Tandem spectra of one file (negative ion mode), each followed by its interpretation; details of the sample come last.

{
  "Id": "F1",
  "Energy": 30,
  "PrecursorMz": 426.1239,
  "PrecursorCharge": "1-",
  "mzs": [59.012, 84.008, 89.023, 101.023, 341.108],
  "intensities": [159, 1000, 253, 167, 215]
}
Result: By mass alone: 89.023 C3H5O3-, 84.008 C3H2NO2-, 59.012 C2H3O2-. Often a marker: 89.023 (lactate); isomers are possible. Candidate ion formulas, none certain: C15H24NO13- 0.48; C26H21NO3P- 0.39. Observed at 514 s.

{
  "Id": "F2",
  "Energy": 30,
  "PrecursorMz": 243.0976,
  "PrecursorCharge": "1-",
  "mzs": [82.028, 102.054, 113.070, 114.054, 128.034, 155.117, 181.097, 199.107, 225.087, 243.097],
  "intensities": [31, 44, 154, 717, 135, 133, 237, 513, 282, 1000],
  "ion": ["C4H4NO-", "C4H8NO2-", "C5H9N2O-", "C5H8NO2-", "C5H6NO3-", "C8H15N2O- (C2O4 lost)", "C9H13N2O2- (CH2O3 lost)", "C9H15N2O3- (CO2 lost)", "C10H13N2O4- (H2O lost)", "precursor"]
}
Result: Tentatively Prolylglutamic acid, O=C(O)CCC(NC(=O)C1CCCN1)C(=O)O or a related isomer (C10H16N2O5, [M-H]-). Likely class: Carboxylic acids and derivatives. Observed at 515 s.
Chance of each structure for C10H16N2O5 [M-H]-: Prolylglutamic acid, O=C(O)CCC(NC(=O)C1CCCN1)C(=O)O: 59%; none of these: 41%

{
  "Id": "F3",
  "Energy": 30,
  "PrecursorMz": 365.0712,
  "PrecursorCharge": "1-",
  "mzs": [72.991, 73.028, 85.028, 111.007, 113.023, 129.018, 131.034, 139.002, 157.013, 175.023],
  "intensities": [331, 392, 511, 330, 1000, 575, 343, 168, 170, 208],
  "ion": ["C2HO3-", "C3H5O2-", "C4H5O2-", "C5H3O3-", "C5H5O3-", "C5H5O4-", "C5H7O4-", "", "C6H5O5-", "C6H7O6-"]
}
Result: C13H17O12-; most likely C13H18O12 as [M-H]-. No structure assigned. Observed at 515 s.

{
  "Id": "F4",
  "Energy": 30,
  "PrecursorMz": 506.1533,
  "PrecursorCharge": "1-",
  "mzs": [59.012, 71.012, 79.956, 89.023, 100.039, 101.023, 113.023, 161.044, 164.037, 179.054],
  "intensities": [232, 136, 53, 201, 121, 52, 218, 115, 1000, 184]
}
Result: By mass alone: 89.023 C3H5O3-, 71.012 C3H3O2-, 59.012 C2H3O2-. Often a marker: 89.023 (lactate); isomers are possible. Candidate ion formulas, none certain: C17H32NO14S- 0.13. Observed at 520 s.

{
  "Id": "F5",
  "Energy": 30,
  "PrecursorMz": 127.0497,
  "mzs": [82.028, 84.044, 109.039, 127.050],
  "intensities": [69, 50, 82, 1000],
  "ion": ["C4H4NO- (CH3NO lost)", "C4H6NO- (HNCO lost)", "C5H5N2O- (H2O lost)", "precursor"]
}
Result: C5H7N2O2-; most likely C5H8N2O2 as [M-H]-. No structure assigned. Observed at 523 s.

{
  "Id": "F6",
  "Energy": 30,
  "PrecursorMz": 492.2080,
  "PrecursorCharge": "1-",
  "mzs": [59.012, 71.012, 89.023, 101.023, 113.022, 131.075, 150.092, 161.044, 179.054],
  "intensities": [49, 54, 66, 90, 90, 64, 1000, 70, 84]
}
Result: By mass alone: 89.023 C3H5O3-, 71.012 C3H3O2-. Candidate ion formulas, none certain: C25H34NO7S- 0.09. Observed at 524 s.

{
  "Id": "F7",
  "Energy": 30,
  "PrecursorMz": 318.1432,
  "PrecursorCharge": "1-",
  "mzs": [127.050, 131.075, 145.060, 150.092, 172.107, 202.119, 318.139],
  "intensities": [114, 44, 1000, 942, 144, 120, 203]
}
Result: Candidate ion formulas, none certain: C16H20N3O4- 0.51. If right, neutral C16H21N3O4, [M-H]-. If C16H20N3O4-: peaks explained: 172.107 C7H14N3O2-, 150.092 C9H12NO-, 145.060 C5H9N2O3-, 127.050 C5H7N2O2-. Observed at 524 s.

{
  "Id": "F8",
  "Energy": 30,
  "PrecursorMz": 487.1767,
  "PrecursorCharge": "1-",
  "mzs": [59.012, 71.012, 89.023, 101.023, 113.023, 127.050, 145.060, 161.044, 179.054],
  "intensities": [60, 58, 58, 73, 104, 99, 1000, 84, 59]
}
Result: By mass alone: 89.023 C3H5O3-, 71.012 C3H3O2-, 59.012 C2H3O2-. Observed at 525 s.

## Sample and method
MS platform: Thermo Q Exactive Plus Orbitrap
Method: HILIC, negative mode
Run type: pooled QC
Sample metadata: material: Jejunum
Study: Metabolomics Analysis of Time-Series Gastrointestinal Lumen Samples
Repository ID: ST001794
